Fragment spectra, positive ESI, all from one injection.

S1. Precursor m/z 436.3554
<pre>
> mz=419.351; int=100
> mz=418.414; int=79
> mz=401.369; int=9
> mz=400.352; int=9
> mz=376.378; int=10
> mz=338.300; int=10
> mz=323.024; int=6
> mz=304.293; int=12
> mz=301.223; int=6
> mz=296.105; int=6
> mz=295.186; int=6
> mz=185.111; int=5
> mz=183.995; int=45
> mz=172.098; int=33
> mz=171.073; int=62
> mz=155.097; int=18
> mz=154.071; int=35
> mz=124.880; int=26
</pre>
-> The ion is C23H51NO4P+. A better scan would help confirm this. Retention 25.6 min.

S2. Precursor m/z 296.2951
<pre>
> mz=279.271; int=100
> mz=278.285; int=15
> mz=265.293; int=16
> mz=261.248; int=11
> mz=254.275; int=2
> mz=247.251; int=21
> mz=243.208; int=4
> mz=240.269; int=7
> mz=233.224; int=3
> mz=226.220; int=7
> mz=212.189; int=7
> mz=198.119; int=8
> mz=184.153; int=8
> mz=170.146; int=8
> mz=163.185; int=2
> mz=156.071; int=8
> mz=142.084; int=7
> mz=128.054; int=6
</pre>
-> Best ion formula, uncertain: C19H38NO+. Retention 25.5 min.

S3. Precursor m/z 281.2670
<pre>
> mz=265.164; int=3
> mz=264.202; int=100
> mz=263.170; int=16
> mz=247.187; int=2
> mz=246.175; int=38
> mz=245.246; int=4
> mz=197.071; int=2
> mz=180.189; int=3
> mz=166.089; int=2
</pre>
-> Best ion formula, uncertain: C18H34NO+. The selected precursor is its M+1 isotope peak. Retention 24.0 min.

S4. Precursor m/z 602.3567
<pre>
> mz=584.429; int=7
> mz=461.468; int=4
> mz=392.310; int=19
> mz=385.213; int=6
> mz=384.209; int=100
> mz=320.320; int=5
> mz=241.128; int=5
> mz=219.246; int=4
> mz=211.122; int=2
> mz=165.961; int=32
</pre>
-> The ion is C34H49N3NaO5+. A better scan would help confirm this. Retention 25.5 min.

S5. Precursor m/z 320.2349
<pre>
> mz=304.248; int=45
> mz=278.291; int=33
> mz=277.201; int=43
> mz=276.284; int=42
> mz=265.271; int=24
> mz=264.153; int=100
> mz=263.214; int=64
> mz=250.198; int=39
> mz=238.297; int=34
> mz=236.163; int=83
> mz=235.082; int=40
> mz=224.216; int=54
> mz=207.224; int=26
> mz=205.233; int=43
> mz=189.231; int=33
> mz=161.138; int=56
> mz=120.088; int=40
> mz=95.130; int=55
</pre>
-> Best ion formula, uncertain: C18H35KNO+. This ion alone may not settle the call. Retention 24.9 min.

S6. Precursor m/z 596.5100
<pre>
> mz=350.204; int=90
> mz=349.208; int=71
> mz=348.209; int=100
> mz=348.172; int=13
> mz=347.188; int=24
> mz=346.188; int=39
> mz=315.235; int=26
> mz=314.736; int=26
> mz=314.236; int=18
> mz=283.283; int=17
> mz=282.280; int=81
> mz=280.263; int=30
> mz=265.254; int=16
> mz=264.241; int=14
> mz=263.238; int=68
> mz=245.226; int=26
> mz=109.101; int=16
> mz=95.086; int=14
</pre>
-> Fragments with one fitting formula: 109.101 C8H13+, 95.086 C7H11+. Retention 24.7 min.

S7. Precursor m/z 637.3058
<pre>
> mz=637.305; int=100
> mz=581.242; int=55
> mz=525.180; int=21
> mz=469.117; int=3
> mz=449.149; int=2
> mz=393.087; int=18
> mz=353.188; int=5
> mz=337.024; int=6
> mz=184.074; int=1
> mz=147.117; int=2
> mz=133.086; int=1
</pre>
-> Neutral losses: C4H8 to 581.242. Formula candidates: C33H51O8P2+ 0.22. Retention 27.5 min.

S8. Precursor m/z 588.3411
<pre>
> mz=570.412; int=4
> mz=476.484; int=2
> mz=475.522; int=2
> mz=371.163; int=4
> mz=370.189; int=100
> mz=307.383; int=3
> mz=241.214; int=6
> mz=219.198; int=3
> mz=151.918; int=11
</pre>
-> [M+Na]+ of C33H47N3O5, probably CC(C)(C)c1cc(Cn2c(=O)[nH]c(=O)n(Cc3cc(C(C)(C)C)c(O)c(C(C)(C)C)c3)c2=O)cc(C(C)(C)C)c1O. Likely class: Benzene and substituted derivatives. A better scan would help confirm this. Confidence 0.71. Retention 22.4 min.
Peak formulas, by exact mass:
  371.163 = C23H24NaO3+
  370.189 = C22H25N3NaO+
Chance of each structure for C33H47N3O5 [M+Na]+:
  CC(C)(C)c1cc(Cn2c(=O)[nH]c(=O)n(Cc3cc(C(C)(C)C)c(O)c(C(C)(C)C)c3)c2=O)cc(C(C)(C)C)c1O (71%)
  other (29%)

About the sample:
Organism: Homo sapiens
Instrument: LTQ Orbitrap Velos
Preparation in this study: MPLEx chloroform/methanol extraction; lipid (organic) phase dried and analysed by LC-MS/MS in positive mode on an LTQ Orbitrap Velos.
This injection: treatment: mock infection; method: lipidomics, positive mode; material: Calu-3 2B4 cells; time: 18 hours
Dataset: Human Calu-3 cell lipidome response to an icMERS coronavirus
